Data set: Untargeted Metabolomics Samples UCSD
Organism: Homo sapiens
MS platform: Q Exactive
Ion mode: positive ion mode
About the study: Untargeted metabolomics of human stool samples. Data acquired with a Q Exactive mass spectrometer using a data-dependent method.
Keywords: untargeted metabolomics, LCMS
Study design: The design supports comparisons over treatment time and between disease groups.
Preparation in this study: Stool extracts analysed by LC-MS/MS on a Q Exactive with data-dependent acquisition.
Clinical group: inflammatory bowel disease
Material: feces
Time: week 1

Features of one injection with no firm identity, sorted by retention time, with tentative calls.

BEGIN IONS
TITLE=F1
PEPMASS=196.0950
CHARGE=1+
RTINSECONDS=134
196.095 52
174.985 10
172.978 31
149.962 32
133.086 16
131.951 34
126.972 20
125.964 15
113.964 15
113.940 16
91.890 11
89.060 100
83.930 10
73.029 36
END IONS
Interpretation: Ion formula C8H15NNaO3+; adduct and structure open. Another ion of the same compound would help confirm this.

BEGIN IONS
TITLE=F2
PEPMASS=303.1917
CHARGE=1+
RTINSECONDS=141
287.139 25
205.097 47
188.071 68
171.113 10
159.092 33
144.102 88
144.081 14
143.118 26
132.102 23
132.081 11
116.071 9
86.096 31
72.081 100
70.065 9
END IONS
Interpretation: Likely formula C14H26N2O5 ([M+H]+, ion C14H27N2O5+). Likely class: Carboxylic acids and derivatives.
Peaks: 70.065 C4H8N+; 72.081 C4H10N+; 86.096 C5H12N+; 116.071 C5H10NO2+; 132.081 C9H10N+; 132.102 C6H14NO2+; 143.118 C7H15N2O+; 144.081 C10H10N+; 144.102 C7H14NO2+; 159.092 C10H11N2+; 171.113 C8H15N2O2+; 205.097 C11H13N2O2+ (C3H14O3 lost)

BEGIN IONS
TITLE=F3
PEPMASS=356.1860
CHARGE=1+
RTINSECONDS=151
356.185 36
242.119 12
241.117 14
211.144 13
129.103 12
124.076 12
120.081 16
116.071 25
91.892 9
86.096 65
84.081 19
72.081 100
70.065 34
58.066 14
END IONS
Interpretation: Best ion formula, uncertain: C21H26NO4+.
Peaks: 58.066 C3H8N+; 70.065 C4H8N+; 72.081 C4H10N+; 84.081 C5H10N+; 86.096 C5H12N+; 116.071 C5H10NO2+; 120.081 C8H10N+; 124.076 C7H10NO+; 356.185 C21H26NO4+ precursor

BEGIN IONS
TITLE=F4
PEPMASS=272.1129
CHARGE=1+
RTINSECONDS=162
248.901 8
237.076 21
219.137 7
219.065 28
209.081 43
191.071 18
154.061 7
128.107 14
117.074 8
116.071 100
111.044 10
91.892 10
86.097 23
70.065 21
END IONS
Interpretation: Best ion formula, uncertain: C12H18NO6+.
Peaks: 70.065 C4H8N+; 86.097 C5H12N+; 111.044 C6H7O2+; 116.071 C5H10NO2+; 128.107 C7H14NO+; 191.071 C11H11O3+ (CH7NO3 lost); 209.081 C11H13O4+ (CH5NO2 lost); 219.065 C12H11O4+ (2 H2O + NH3 lost); 237.076 C12H13O5+ (H2O + NH3 lost)

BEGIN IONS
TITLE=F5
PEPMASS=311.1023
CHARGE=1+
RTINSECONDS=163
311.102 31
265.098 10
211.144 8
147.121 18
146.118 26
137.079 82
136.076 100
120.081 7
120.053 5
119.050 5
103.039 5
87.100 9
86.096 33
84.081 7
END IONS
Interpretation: Low-mass fragments fit 146.118 C7H16NO2+, 136.076 C8H10NO+, 120.081 C8H10N+, 103.039 C4H7O3+, 86.096 C5H12N+, 84.081 C5H10N+.

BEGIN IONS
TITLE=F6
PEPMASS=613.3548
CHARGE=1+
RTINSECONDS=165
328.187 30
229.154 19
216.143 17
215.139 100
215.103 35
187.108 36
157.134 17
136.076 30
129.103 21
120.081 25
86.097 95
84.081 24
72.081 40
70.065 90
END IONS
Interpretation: Best ion formula, uncertain: C28H49N6O9+.
Peaks: 70.065 C4H8N+; 72.081 C4H10N+; 84.081 C5H10N+; 86.097 C5H12N+; 120.081 C8H10N+; 129.103 C6H13N2O+; 136.076 C8H10NO+; 157.134 C8H17N2O+; 187.108 C8H15N2O3+; 215.103 C9H15N2O4+; 215.139 C10H19N2O3+; 229.154 C11H21N2O3+; 328.187 C15H26N3O5+

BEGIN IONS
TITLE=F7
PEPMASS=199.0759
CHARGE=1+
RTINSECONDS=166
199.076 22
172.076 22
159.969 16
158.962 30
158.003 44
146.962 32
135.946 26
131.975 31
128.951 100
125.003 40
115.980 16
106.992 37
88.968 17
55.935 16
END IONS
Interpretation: Best ion formula, uncertain: C13H11O2+. The call may need more than this one scan. Some main peaks are unassigned, so the spectrum may be mixed.

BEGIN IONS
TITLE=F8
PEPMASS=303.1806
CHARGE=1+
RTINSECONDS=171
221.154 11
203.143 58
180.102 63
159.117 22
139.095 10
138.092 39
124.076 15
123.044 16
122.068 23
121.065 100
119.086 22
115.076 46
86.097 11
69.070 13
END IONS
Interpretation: Low-mass fragments fit 138.092 C8H12NO+, 124.076 C7H10NO+, 115.076 C6H11O2+, 86.097 C5H12N+, 69.070 C5H9+.
